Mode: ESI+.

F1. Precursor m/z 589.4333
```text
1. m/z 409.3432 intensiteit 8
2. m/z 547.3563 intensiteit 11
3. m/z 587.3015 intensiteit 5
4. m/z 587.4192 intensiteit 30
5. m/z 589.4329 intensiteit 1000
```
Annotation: Tentative composition C30H62NaO9+. This ion alone may not settle the call. Elutes at 7.7 min.

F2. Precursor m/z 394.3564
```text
1. m/z 71.0884 intensiteit 115
2. m/z 85.1038 intensiteit 117
3. m/z 89.0611 intensiteit 752
4. m/z 107.0711 intensiteit 235 "C4H11O3+"
5. m/z 133.0868 intensiteit 902
6. m/z 148.0412 intensiteit 101
7. m/z 149.0322 intensiteit 138
8. m/z 151.0990 intensiteit 300
9. m/z 177.1155 intensiteit 172
10. m/z 195.1234 intensiteit 1000 "C8H19O5+"
11. m/z 277.0933 intensiteit 104
```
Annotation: [M+NH4]+ of C21H44O5; a weak lead is 2-[2-[2-(2-tridecoxyethoxy)ethoxy]ethoxy]ethanol, CCCCCCCCCCCCCOCCOCCOCCOCCO or something close to it. Likely class: Organooxygen compounds. (p = 0.62). Elutes at 7.6 min.
Structure candidates for C21H44O5 [M+NH4]+, most likely first: 2-[2-[2-(2-tridecoxyethoxy)ethoxy]ethoxy]ethanol, CCCCCCCCCCCCCOCCOCCOCCOCCO 62%; not listed 38%

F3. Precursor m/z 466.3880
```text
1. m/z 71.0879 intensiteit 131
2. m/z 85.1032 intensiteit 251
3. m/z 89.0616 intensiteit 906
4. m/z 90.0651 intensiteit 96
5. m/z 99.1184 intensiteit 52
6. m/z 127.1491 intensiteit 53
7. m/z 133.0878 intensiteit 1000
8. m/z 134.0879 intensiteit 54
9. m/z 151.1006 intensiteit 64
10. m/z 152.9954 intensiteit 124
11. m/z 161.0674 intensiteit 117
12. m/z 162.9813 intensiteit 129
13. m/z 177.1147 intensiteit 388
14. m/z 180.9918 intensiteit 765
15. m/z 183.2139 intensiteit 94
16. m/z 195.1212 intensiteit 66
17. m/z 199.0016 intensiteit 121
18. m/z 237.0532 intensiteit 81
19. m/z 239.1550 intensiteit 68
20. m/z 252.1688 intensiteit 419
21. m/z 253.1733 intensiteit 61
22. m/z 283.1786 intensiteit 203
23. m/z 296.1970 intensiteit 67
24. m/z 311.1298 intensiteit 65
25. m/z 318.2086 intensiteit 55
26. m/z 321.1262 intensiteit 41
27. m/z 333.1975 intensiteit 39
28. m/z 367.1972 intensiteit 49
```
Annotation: By mass alone: 127.1491 C9H19+, 99.1184 C7H15+, 89.0616 C4H9O2+, 85.1032 C6H13+. Commonly read as 89.0616 (polyethylene glycol unit), though other structures fit. Elutes at 7.5 min.

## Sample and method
Source: Homo sapiens
Acquired on: maXis
Preparation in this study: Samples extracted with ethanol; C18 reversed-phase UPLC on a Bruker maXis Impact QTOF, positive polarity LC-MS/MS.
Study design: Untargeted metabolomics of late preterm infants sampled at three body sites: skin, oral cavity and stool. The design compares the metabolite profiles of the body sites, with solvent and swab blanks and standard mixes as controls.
Material: skin swab
Clinical group: healthy late preterm infant
Method: C18 RP-UPLC maXis Impact positive mode
